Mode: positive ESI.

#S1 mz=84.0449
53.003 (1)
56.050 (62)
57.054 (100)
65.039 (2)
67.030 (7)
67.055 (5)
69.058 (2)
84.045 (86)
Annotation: Mass differences fit CO to 56.050. Fragments with one fitting formula: 56.050 C3H6N+. Formula: undetermined. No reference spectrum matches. Observed at 695 s.

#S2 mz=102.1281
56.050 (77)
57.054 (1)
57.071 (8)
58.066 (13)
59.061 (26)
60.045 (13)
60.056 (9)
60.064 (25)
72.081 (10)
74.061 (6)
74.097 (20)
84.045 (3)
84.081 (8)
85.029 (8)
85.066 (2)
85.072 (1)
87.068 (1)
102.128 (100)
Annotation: The ion is C6H16N+. Observed at 689 s.

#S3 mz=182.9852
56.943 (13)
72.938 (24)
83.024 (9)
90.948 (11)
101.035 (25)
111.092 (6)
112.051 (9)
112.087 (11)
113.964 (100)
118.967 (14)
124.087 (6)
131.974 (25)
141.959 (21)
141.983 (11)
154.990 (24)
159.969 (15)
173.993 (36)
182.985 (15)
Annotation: Likely iron adduct ion: FeC5H7N2O2+. Observed at 693 s.

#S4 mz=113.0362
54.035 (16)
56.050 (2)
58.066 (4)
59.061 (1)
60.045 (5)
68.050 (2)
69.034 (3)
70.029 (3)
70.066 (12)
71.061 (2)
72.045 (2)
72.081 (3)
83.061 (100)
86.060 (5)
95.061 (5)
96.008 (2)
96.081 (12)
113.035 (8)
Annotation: Likely formula C4H4N2O2 ([M+H]+, ion C4H5N2O2+). Much of the strong signal is not assigned to this ion. Observed at 688 s.

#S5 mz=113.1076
54.035 (16) C3H4N+ loss of C3H9N
56.050 (3)
58.066 (4)
60.045 (7)
68.050 (3)
69.034 (3)
70.029 (3)
70.066 (18) C4H8N+ loss of C2H5N
71.061 (4)
71.069 (2)
72.045 (3)
72.081 (4) C4H10N+ loss of C2H3N
83.061 (100) C4H7N2+ loss of C2H6
85.076 (4)
86.060 (7)
95.061 (6)
96.081 (17) C6H10N+ loss of NH3
113.107 (14) C6H13N2+ precursor
Annotation: Likely formula C6H12N2 ([M+H]+, ion C6H13N2+). Observed at 687 s.

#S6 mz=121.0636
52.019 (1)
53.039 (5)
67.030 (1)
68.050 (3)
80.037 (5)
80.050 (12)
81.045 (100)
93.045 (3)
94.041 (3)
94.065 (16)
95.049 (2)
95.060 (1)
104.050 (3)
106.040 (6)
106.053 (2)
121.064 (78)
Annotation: Fragments with one fitting formula: 106.040 C5H4N3+, 81.045 C4H5N2+, 80.050 C5H6N+, 53.039 C4H5+. Formula: undetermined. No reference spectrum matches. Observed at 694 s.

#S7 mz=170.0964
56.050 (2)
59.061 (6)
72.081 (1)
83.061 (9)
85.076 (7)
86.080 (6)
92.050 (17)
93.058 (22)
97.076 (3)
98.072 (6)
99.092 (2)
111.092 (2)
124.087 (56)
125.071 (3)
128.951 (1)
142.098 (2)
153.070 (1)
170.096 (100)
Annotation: The ion is C12H12N+. Observed at 673 s.

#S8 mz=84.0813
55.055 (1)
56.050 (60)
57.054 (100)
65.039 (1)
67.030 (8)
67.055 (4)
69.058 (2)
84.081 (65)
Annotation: Likely formula C5H9N ([M+H]+, ion C5H10N+). Observed at 678 s.

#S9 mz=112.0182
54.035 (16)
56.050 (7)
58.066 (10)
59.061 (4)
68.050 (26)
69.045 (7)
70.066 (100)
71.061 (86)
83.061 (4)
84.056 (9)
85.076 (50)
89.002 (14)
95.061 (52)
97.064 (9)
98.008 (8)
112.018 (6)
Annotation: Formula: undetermined. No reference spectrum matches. Observed at 687 s.

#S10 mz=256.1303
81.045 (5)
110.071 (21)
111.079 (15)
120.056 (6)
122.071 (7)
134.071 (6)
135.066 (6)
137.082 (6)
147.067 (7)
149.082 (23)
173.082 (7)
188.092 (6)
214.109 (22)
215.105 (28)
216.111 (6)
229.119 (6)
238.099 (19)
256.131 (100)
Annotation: Mass differences fit HCN to 229.119, C6H10O4 to 110.071. Fragments with one fitting formula: 147.067 C7H7N4+, 135.066 C6H7N4+, 134.071 C7H8N3+, 122.071 C6H8N3+, 120.056 C6H6N3+, 110.071 C5H8N3+, 81.045 C4H5N2+. Formula: undetermined. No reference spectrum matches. Observed at 680 s.

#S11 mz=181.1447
56.050 (30) C3H6N+
70.066 (38) C4H8N+
82.065 (23) C5H8N+ loss of C4H9N3
95.060 (30) C5H7N2+ loss of C4H10N2
97.076 (51) C5H9N2+ loss of C4H8N2
98.072 (28) C4H8N3+ loss of C5H9N
99.056 (100)
110.071 (28) C5H8N3+ loss of C4H9N
111.092 (30) C6H11N2+ loss of C3H6N2
112.087 (43) C5H10N3+ loss of C4H7N
116.972 (74)
122.071 (54) C6H8N3+ loss of C3H9N
123.092 (51) C7H11N2+ loss of C2H6N2
138.102 (47) C7H12N3+ loss of C2H5N
139.097 (70) C6H11N4+ loss of C3H6
139.988 (61)
164.118 (55) C9H14N3+ loss of NH3
181.144 (86) C9H17N4+ precursor
Annotation: Best ion formula, uncertain: C9H17N4+. Observed at 673 s.

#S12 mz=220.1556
68.050 (21) C4H6N+
109.076 (28) C6H9N2+
110.071 (32) C5H8N3+
111.092 (67) C6H11N2+
112.087 (27) C5H10N3+
124.087 (21) C6H10N3+ loss of C5H8N2
136.087 (32) C7H10N3+ loss of C4H8N2
137.082 (35) C6H9N4+ loss of C5H9N
137.107 (19) C8H13N2+ loss of C3H5N3
149.082 (26) C7H9N4+ loss of C4H9N
151.097 (22) C7H11N4+ loss of C4H7N
161.082 (21) C8H9N4+ loss of C3H9N
162.102 (26) C9H12N3+ loss of C2H6N2
177.113 (33)
178.108 (35) C8H12N5+ loss of C3H6
179.093 (37)
203.129 (19) C11H15N4+ loss of NH3
220.155 (100) C11H18N5+ precursor
Annotation: Best ion formula, uncertain: C11H18N5+. Observed at 692 s.

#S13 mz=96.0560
54.035 (84) C3H4N+ loss of CH2N2
55.030 (42) C2H3N2+ loss of C2H3N
55.038 (15)
55.042 (26)
68.050 (25)
69.045 (34) C3H5N2+ loss of HCN
69.053 (5)
69.058 (4)
79.055 (9)
80.050 (9)
81.045 (100)
81.058 (26)
94.066 (4)
96.056 (87) C4H6N3+ precursor
Annotation: Best ion formula, uncertain: C4H6N3+. Observed at 692 s.
Possible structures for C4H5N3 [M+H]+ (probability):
- 2-aminopyrimidine, Nc1ncccn1: 0.14
- none of these: 0.86

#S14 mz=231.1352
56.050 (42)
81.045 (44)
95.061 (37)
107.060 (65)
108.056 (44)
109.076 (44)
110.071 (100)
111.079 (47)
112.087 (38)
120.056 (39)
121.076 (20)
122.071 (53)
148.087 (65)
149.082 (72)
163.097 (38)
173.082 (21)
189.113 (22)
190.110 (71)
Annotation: Fragments with one fitting formula: 148.087 C8H10N3+, 122.071 C6H8N3+, 120.056 C6H6N3+, 110.071 C5H8N3+, 109.076 C6H9N2+, 108.056 C5H6N3+, 95.061 C5H7N2+, 81.045 C4H5N2+, 56.050 C3H6N+. Formula: undetermined. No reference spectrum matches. Observed at 684 s.

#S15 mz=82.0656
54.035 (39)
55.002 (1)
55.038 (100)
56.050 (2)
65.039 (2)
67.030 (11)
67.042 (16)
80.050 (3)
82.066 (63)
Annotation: Likely formula C5H7N ([M+H]+, ion C5H8N+). Observed at 679 s.

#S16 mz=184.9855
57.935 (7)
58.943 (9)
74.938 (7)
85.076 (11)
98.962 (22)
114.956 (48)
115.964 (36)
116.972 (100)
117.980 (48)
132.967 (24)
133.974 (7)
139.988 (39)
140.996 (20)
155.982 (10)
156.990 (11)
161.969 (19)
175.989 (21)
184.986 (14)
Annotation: Reads as inorganic or metal-containing ion. Observed at 676 s.

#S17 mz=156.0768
56.050 (2)
58.066 (3)
68.050 (2)
69.045 (33) C3H5N2+ loss of C3H5NO2
70.066 (3)
83.061 (2)
84.056 (2)
85.040 (3)
97.076 (5) C5H9N2+ loss of CHNO2
98.048 (12)
98.097 (6)
110.071 (100) C5H8N3+ histidine immonium
111.092 (2)
112.087 (3)
114.066 (4) C4H8N3O+ loss of C2H2O
139.074 (9)
139.123 (3)
156.080 (7)
Annotation: [M+H]+ of C6H9N3O2, probably histidine, NC(Cc1c[nH]cn1)C(=O)O. Observed at 681 s.
Possible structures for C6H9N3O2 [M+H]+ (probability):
- histidine, NC(Cc1c[nH]cn1)C(=O)O: 0.77
- none of these: 0.23

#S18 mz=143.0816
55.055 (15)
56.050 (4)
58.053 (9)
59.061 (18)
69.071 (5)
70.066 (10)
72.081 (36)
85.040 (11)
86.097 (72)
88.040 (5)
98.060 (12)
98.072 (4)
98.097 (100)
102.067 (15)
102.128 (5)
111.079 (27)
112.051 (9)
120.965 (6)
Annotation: The ion is C6H11N2O2+. Much of the strong signal is not assigned to this ion. Observed at 696 s.

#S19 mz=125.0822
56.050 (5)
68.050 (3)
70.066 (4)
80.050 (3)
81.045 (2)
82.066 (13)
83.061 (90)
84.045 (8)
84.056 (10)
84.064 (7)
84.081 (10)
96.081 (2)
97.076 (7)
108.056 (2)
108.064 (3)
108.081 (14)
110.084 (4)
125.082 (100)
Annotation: Ranked ion formulas (unconfirmed): C5H9N4+, score 0.79. Top candidate: [M+H]+ of C5H8N4. Under C5H9N4+: peaks explained: 84.056 C3H6N3+, 83.061 C4H7N2+, 70.066 C4H8N+, 56.050 C3H6N+. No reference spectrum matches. Observed at 681 s.

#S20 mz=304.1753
58.066 (2)
69.034 (11) C4H5O+ from *C(=O)C(=C)C
91.055 (17) C7H7+
110.071 (2)
111.079 (2)
113.060 (100) C6H9O2+ from *CCOC(=O)C(=C)C
212.237 (3)
Annotation: [M+NH4]+ of C14H22O6, probably C=C(C)C(=O)OCCOCCOCCOC(=O)C(=C)C. Class: Carboxylic acids and derivatives. Observed at 682 s.
Possible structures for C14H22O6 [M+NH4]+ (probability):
- C=C(C)C(=O)OCCOCCOCCOC(=O)C(=C)C: 0.75
- none of these: 0.25

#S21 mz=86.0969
54.035 (3)
55.019 (8)
55.055 (3) C4H7+ loss of CH5N
56.050 (2)
57.045 (1)
57.058 (5)
58.066 (62) C3H8N+ loss of C2H4
59.069 (7)
68.050 (9)
69.034 (5)
69.045 (4)
69.053 (15)
69.058 (21)
69.070 (24) C5H9+ loss of NH3
70.066 (7) C4H8N+ loss of CH4
71.061 (15)
71.073 (8)
86.097 (100) C5H12N+ precursor
Annotation: Likely formula C5H11N ([M+H]+, ion C5H12N+). Observed at 686 s.

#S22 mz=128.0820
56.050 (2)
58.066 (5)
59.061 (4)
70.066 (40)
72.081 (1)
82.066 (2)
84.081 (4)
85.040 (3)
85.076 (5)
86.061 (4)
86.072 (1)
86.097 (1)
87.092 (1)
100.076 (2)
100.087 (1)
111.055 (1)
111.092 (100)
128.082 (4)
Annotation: Best ion formula, uncertain: C5H10N3O+. Much of the strong signal is not assigned to this ion. Observed at 685 s.

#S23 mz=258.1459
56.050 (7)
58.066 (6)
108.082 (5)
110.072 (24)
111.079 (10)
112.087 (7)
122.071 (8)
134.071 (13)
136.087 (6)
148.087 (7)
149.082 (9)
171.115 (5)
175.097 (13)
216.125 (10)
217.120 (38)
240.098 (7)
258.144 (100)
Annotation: Mass differences fit C6H10O4 to 112.087. Fragments with one fitting formula: 136.087 C7H10N3+, 122.071 C6H8N3+, 112.087 C5H10N3+, 110.072 C5H8N3+, 58.066 C3H8N+. Ranked ion formulas (unconfirmed): C12H16N7+, score 0.21. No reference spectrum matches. Observed at 674 s.

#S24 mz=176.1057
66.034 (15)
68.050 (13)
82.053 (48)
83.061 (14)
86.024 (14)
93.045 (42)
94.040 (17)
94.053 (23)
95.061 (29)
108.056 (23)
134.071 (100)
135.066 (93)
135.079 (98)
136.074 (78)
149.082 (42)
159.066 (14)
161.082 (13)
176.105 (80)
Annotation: Fragments with one fitting formula: 134.071 C7H8N3+, 108.056 C5H6N3+, 68.050 C4H6N+, 66.034 C4H4N+. Formula: undetermined. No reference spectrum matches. Observed at 673 s.

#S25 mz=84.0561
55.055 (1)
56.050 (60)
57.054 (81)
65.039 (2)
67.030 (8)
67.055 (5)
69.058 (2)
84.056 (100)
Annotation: Fragments with one fitting formula: 67.055 C5H7+, 67.030 C3H3N2+, 56.050 C3H6N+. Formula: undetermined. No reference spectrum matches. Observed at 678 s.

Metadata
Instrument: Q Exactive Plus
Study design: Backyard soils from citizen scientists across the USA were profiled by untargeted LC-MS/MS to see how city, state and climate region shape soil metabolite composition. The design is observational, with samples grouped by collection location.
Sample metadata: material: backyard soil; extract: methanol/dichloromethane/ethyl acetate/acetonitrile 1:1:1:1; method: C18 reverse phase, positive mode, Q Exactive Plus; state: CA; setting: city: Rio Linda
Data set: Universtiy of Oklahoma USA soils 2019
Tags: soil, citizen science
